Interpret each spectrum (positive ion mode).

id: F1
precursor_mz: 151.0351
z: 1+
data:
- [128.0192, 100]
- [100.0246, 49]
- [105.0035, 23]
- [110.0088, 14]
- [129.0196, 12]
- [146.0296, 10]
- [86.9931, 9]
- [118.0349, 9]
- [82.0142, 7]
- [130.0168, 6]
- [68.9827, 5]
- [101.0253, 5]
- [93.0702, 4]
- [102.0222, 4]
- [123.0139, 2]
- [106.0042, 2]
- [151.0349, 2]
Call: Probably not a sample metabolite as such: magnesium adduct ion, MgC5H7N2O2+. Estimated probability 0.79. tR 3.3 min.

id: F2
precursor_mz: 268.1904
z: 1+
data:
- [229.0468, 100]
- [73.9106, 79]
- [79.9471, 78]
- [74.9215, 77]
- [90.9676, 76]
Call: Tentative composition C15H26NO3+. tR 3.4 min.

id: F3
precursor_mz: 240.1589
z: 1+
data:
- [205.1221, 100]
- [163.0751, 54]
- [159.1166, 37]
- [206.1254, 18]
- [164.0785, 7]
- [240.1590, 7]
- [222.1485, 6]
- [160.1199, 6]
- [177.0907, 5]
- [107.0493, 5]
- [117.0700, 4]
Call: Likely 2-Hydroxyibuprofen, CC(C(=O)O)c1ccc(CC(C)(C)O)cc1 (C13H18O3, [M+NH4]+). Class: Phenylpropanoic acids. Estimated probability 0.82. tR 3.4 min.
Structure candidates for C13H18O3 [M+NH4]+, most likely first: 2-Hydroxyibuprofen, CC(C(=O)O)c1ccc(CC(C)(C)O)cc1, p=0.82; other, p=0.18
Peak assignments: 107.0493 = C7H7O+ (C6H15NO2 lost); 159.1166 = C12H15+ (CH7NO3 lost); 163.0751 = C10H11O2+ (*Cc1ccc(C(C)C(=O)O)cc1); 177.0907 = C11H13O2+ (C2H9NO lost); 205.1221 = C13H17O2+ (H2O + NH3 lost); 222.1485 = C13H20NO2+ (H2O lost); 240.1590 = C13H22NO3+ precursor

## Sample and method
Source: Homo sapiens
Acquired on: Q Exactive
Material: blood plasma
Title: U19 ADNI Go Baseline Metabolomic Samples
Keywords: plasma
Accession: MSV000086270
